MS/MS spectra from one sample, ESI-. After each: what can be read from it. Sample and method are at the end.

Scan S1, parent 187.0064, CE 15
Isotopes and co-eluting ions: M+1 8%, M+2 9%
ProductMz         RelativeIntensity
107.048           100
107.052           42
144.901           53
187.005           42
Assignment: Best ion formula, uncertain: C7H7O4S-. This scan alone may not settle the call. Much of the strong signal is not assigned to this ion. Observed at 14.8 min.

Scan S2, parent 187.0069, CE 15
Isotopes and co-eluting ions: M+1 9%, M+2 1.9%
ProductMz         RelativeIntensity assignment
107.051           100               C7H7O- (loss of SO3)
121.953           56
162.895           27
187.007           27                C7H7O4S- precursor
Assignment: Likely formula C7H8O4S ([M-H]-, ion C7H7O4S-). Observed at 14.7 min.
Chance of each structure for C7H8O4S [M-H]-: p-Cresol sulfate, Cc1ccc(OS(=O)(=O)O)cc1 (37%); o-cresol sulfate, Cc1ccccc1OS(=O)(=O)O (9%); not listed (54%)

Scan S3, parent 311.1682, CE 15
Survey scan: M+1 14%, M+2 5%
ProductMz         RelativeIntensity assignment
116.930           2
119.050           15                C8H7O- (loss of C9H20O2S)
144.926           2
147.036           3
159.058           3
160.135           2
170.005           6
183.013           93                C8H7O3S- (loss of C9H20)
184.016           20
187.134           3
196.020           2
197.026           24
212.034           4
213.060           3
214.055           3
247.206           4                 C17H27O- (loss of O2S)
253.088           3
271.010           3
286.125           3
311.167           100               C17H27O3S- precursor
Assignment: Likely formula C17H28O3S ([M-H]-, ion C17H27O3S-). Class: Benzene and substituted derivatives. This scan alone may not settle the call. Observed at 12.8 min.
Chance of each structure for C17H28O3S [M-H]-: 4-undecylbenzenesulfonic acid, CCCCCCCCCCCc1ccc(S(=O)(=O)O)cc1 (35%); 4-undecan-3-ylbenzenesulfonic acid, CCCCCCCCC(CC)c1ccc(S(=O)(=O)O)cc1 (3%); not listed (62%)

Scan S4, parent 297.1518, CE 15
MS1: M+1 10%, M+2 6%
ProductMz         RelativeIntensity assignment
116.925           2
119.051           14                C8H7O- (loss of C8H18O2S)
134.981           2
140.993           3
141.933           2
171.140           2
183.011           84                C8H7O3S- (loss of C8H18)
184.017           21
185.017           11
225.047           3
226.081           2
228.041           2
233.185           4
236.005           3
238.998           2
267.989           2
270.804           3
297.153           100               C16H25O3S- precursor
Assignment: Likely formula C16H26O3S ([M-H]-, ion C16H25O3S-). Class: Benzene and substituted derivatives. This scan alone may not settle the call. Observed at 12.1 min.
Chance of each structure for C16H26O3S [M-H]-: 4-decan-5-ylbenzenesulfonic acid, CCCCCC(CCCC)c1ccc(S(=O)(=O)O)cc1 (12%); 4-decan-3-ylbenzenesulfonic acid, CCCCCCCC(CC)c1ccc(S(=O)(=O)O)cc1 (4%); C10-LAS, CCCCCCC(CCC)c1ccc(S(=O)(=O)O)cc1 (3%); not listed (81%)

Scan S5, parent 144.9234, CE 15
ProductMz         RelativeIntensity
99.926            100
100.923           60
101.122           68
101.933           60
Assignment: Likely metal adduct ion. This scan alone may not settle the call. Observed at 12.1 min.

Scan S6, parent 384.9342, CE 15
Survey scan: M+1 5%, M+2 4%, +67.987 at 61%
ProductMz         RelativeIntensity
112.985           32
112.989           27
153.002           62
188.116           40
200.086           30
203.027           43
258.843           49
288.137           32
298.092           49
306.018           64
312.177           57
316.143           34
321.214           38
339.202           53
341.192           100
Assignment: Likely inorganic or metal-containing ion. This scan alone may not settle the call. Observed at 13.3 min.

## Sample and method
Mass spectrometer: Waters SYNAPT G2-S
